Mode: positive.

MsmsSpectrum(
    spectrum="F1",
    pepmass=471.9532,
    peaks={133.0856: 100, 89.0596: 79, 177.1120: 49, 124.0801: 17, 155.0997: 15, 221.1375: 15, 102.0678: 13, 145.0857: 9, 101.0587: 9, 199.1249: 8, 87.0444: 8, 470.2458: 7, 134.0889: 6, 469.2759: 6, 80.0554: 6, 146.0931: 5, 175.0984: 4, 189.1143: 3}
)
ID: Small ions: 145.0857 C7H13O3+, 89.0596 C4H9O2+, 87.0444 C4H7O2+. Commonly read as 89.0596 (polyethylene glycol unit), though other structures fit. RT 3.5 min.

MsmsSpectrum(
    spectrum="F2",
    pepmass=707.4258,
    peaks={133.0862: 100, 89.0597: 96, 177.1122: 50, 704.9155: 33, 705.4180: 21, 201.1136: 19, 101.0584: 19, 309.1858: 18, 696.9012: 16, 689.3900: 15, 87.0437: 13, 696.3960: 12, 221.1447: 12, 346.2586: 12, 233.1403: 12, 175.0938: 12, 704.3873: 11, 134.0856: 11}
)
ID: Small ions: 89.0597 C4H9O2+, 87.0437 C4H7O2+. Commonly read as 89.0597 (polyethylene glycol unit), though other structures fit. RT 3.5 min.

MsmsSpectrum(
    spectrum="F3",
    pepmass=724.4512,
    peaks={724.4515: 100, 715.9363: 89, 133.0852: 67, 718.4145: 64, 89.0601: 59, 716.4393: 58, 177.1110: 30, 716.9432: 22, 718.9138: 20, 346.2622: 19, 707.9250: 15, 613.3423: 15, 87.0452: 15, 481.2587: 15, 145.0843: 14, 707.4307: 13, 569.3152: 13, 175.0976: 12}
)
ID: Small ions: 89.0601 C4H9O2+. Commonly read as 89.0601 (polyethylene glycol unit), though other structures fit. RT 3.5 min.
